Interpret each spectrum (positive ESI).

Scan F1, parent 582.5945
peaks = {582.593: (37, "C36H76N3O2+ (precursor)"), 539.545: 73, 538.536: 325, 537.534: (899, "C34H69N2O2+ (loss of C2H7N)"), 537.446: 21, 537.389: 27, 459.297: 25, 310.319: 23, 300.309: 73, 299.306: (372, "C18H39N2O+"), 283.281: 271, 282.278: (999, "C18H36NO+"), 281.295: (275, "C18H37N2+")}
Identity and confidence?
Tentatively N-[2-(hexadecanoylamino)ethyl]octadecanamide, CCCCCCCCCCCCCCCCCC(=O)NCCNC(=O)CCCCCCCCCCCCCCC or a related isomer (C36H72N2O2, [M+NH4]+). Estimated probability 0.70. RT 756 s.
Ranked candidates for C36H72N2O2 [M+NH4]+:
- N-[2-(hexadecanoylamino)ethyl]octadecanamide, CCCCCCCCCCCCCCCCCC(=O)NCCNC(=O)CCCCCCCCCCCCCCC: 70%
- something else: 30%

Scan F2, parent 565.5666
peaks = {565.566: (999, "C36H73N2O2+ (precursor)"), 563.540: 22, 563.359: 20, 562.530: 107, 561.538: 18, 523.329: 16, 436.013: 15, 401.181: 19, 358.773: 27, 328.338: 51, 327.340: 155, 327.242: 17, 312.318: 33, 311.315: 63, 310.311: (565, "C20H40NO+"), 309.322: 138, 301.323: 16, 299.308: (83, "C18H39N2O+"), 293.165: 22, 289.138: 19, 284.276: 34, 283.282: 122, 282.279: (552, "C18H36NO+"), 281.298: 95, 258.983: 16, 233.082: 16, 177.112: 15, 109.971: 20}
What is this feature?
[M+H]+ of C36H72N2O2; probably N-[2-(hexadecanoylamino)ethyl]octadecanamide, CCCCCCCCCCCCCCCCCC(=O)NCCNC(=O)CCCCCCCCCCCCCCC or a near isomer. Likely class: Fatty Acyls. This scan alone may not settle the call. Estimated probability 0.74. RT 756 s.
Ranked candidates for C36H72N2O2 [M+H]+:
- N-[2-(hexadecanoylamino)ethyl]octadecanamide, CCCCCCCCCCCCCCCCCC(=O)NCCNC(=O)CCCCCCCCCCCCCCC: 74%
- something else: 26%

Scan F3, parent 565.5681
peaks = {565.567: (909, "C36H73N2O2+ (precursor)"), 563.371: 24, 562.541: 68, 446.680: 21, 379.005: 27, 349.262: 20, 328.339: 36, 327.335: (166, "C20H43N2O+"), 312.668: 22, 312.319: 27, 311.315: 148, 310.310: (968, "C20H40NO+"), 309.327: (207, "C20H41N2+"), 300.314: 57, 299.891: 22, 299.305: (243, "C18H39N2O+"), 284.291: 25, 283.284: 127, 282.279: (999, "C18H36NO+"), 282.189: 36, 281.296: (161, "C18H37N2+"), 125.000: 21}
Best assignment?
Tentatively N-[2-(hexadecanoylamino)ethyl]octadecanamide, CCCCCCCCCCCCCCCCCC(=O)NCCNC(=O)CCCCCCCCCCCCCCC or a related isomer (C36H72N2O2, [M+H]+). Estimated probability 0.55. RT 758 s.
Ranked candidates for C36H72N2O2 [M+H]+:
- N-[2-(hexadecanoylamino)ethyl]octadecanamide, CCCCCCCCCCCCCCCCCC(=O)NCCNC(=O)CCCCCCCCCCCCCCC: 55%
- something else: 45%

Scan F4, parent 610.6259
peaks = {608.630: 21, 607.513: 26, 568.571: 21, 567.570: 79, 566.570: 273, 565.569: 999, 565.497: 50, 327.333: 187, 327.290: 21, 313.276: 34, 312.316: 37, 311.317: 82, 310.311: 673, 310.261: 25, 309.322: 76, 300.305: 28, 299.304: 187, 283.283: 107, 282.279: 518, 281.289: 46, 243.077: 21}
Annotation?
Candidate ion formulas, none certain: C38H80N3O2+ 0.19. Neutral losses: C2H7N to 565.569. RT 758 s.

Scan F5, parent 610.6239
peaks = {608.627: 57, 607.572: 29, 567.569: 57, 566.568: 412, 565.566: (938, "C36H73N2O2+ (loss of C2H7N)"), 563.546: 30, 551.644: 28, 537.526: 31, 454.368: 44, 408.709: 33, 349.160: 36, 346.202: 36, 339.290: 43, 328.337: 173, 327.337: (242, "C20H43N2O+"), 327.281: 40, 311.314: 157, 310.311: (999, "C20H40NO+"), 309.325: (261, "C20H41N2+"), 300.309: 117, 300.277: 32, 299.304: (363, "C18H39N2O+"), 283.279: 131, 282.279: (805, "C18H36NO+"), 281.296: (210, "C18H37N2+"), 280.244: 29, 265.164: 29, 127.004: 31}
Annotation?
Tentative composition C38H80N3O2+. Another ion of the same compound would help confirm this. Estimated probability 0.57. RT 759 s.

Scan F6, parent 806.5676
peaks = {806.567: (358, "C46H81NO8P+ (precursor)"), 804.557: 148, 803.590: 23, 758.571: 21, 748.489: (49, "C42H71NO8P+ (loss of C4H10)"), 747.509: 71, 745.463: 42, 658.118: 26, 624.503: 27, 623.494: 86, 601.512: 36, 559.512: 22, 502.329: 21, 293.234: 21, 185.075: 56, 184.073: (999, "C5H15NO4P+"), 146.980: 75, 124.998: 37, 86.094: 21}
What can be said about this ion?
Likely formula C46H80NO8P ([M+H]+, ion C46H81NO8P+). Likely class: Glycerophospholipids. Estimated probability 0.87. RT 759 s.

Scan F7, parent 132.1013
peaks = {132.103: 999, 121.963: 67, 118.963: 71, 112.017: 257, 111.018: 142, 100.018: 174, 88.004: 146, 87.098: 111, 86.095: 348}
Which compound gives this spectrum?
Likely formula C6H13NO2 ([M+H]+, ion C6H14NO2+). RT 761 s.

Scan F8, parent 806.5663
peaks = {806.568: (520, "C46H81NO8P+ (precursor)"), 804.562: 159, 803.582: 41, 785.596: 26, 748.493: (49, "C42H71NO8P+ (loss of C4H10)"), 747.494: (71, "C43H72O8P+ (loss of C3H9N)"), 745.466: 22, 624.504: 58, 623.495: 62, 601.523: 45, 185.077: 73, 184.073: (999, "C5H15NO4P+"), 146.981: 147, 125.003: 25, 86.096: (69, "C5H12N+")}
What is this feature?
Likely formula C46H80NO8P ([M+H]+, ion C46H81NO8P+). Likely class: Glycerophospholipids. Estimated probability 0.90. RT 761 s.

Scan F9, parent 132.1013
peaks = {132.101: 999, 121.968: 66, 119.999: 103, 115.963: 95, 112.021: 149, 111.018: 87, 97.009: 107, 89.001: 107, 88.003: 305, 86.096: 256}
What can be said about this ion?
Composition C6H14NO2+; not identified further. This scan alone may not settle the call. RT 764 s.

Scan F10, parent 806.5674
peaks = {806.566: (856, "C46H81NO8P+ (precursor)"), 804.552: 104, 803.604: 35, 803.567: 27, 802.560: 29, 785.577: 58, 750.487: 24, 748.496: 93, 747.493: (115, "C43H72O8P+ (loss of C3H9N)"), 624.503: 100, 623.502: 288, 621.471: 33, 602.521: 37, 601.516: 27, 599.532: 24, 467.259: 27, 264.265: 32, 185.074: 73, 184.073: (999, "C5H15NO4P+"), 146.981: 145, 124.998: 69, 86.097: (45, "C5H12N+")}
Identity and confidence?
Likely formula C46H80NO8P ([M+H]+, ion C46H81NO8P+). Estimated probability 0.86. RT 765 s.

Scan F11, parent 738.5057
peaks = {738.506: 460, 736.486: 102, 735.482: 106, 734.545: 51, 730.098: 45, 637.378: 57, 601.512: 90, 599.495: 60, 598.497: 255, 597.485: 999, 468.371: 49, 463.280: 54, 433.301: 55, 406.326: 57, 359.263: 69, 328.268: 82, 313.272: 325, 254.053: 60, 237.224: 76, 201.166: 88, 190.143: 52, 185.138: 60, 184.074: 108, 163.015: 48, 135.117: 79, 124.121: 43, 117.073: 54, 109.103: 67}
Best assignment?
Composition C41H73NO8P+; not identified further. RT 765 s.

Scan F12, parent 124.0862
peaks = {124.086: (999, "C6H10N3+ (precursor)"), 116.969: 14, 83.059: (48, "C4H7N2+ (loss of C2H3N)"), 78.035: (23, "C5H4N+ (loss of CH6N2)")}
Annotation?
Tentative composition C6H10N3+. Estimated probability 0.89. RT 768 s.

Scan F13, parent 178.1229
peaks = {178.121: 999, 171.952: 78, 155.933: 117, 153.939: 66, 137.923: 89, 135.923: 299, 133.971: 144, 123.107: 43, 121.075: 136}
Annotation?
Composition C11H16NO+; not identified further. This scan alone may not settle the call. RT 770 s.

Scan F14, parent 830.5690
peaks = {830.572: (470, "C48H81NO8P+ (precursor)"), 828.633: 84, 828.576: 112, 827.465: 43, 776.545: 51, 772.504: 101, 772.409: 40, 771.508: 61, 647.502: 208, 625.517: 51, 603.524: 38, 553.262: 38, 517.264: 37, 418.809: 46, 359.249: 42, 345.723: 38, 319.308: 40, 281.949: 37, 242.129: 38, 207.998: 51, 199.169: (41, "C12H23O2+"), 184.073: (999, "C5H15NO4P+"), 167.979: 64, 146.982: 134, 138.137: 41, 124.995: 70, 109.103: 45, 86.095: (103, "C5H12N+")}
What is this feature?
Likely formula C48H80NO8P ([M+H]+, ion C48H81NO8P+). Likely class: Glycerophospholipids. Estimated probability 0.85. RT 778 s.

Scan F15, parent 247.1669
peaks = {247.170: 422, 233.857: 39, 230.142: 90, 212.239: 97, 207.131: 45, 206.960: 87, 206.143: 280, 205.860: 52, 165.113: (161, "C8H13N4+ (loss of C4H6N2)"), 162.895: 113, 146.077: 106, 145.080: 45, 132.983: 77, 127.997: 106, 125.086: 103, 124.086: (999, "C6H10N3+")}
Which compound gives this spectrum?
Tentative composition C12H19N6+. This scan alone may not settle the call. Estimated probability 0.90. RT 779 s.

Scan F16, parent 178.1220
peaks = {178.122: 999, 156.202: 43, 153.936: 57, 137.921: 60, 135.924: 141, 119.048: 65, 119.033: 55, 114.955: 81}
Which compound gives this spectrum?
Composition C11H16NO+; not identified further. This scan alone may not settle the call. RT 780 s.

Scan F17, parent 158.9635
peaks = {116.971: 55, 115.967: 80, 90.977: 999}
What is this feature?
Reads as salt cluster ion (C2H2O4Na3+). This scan alone may not settle the call. Estimated probability 0.91. RT 780 s.

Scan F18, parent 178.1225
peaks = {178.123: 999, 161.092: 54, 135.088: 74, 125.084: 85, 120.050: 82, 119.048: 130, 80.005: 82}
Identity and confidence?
Likely formula C11H15NO ([M+H]+, ion C11H16NO+). RT 781 s.

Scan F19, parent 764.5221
peaks = {764.517: (113, "C43H75NO8P+ (precursor)"), 762.504: 49, 760.560: 29, 628.537: 308, 627.534: (999, "C41H71O4+"), 625.512: 22, 624.509: (101, "C37H71NO4P+"), 623.501: 237, 395.318: 22, 342.312: 25, 341.304: (268, "C21H41O3+"), 330.278: 28, 310.316: 22, 267.267: (54, "C18H35O+"), 203.179: (74, "C15H23+"), 185.076: 26, 184.074: 81, 133.104: 25, 123.117: 20, 119.085: (52, "C9H11+"), 101.071: 27}
Annotation?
Tentative composition C43H75NO8P+. Likely class: Glycerophospholipids. Estimated probability 0.81. RT 782 s.

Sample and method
Instrument: maXis
Preparation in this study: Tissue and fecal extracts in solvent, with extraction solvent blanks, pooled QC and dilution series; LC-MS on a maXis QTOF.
Run type: pooled QC
Project: CalTech murine model autism study
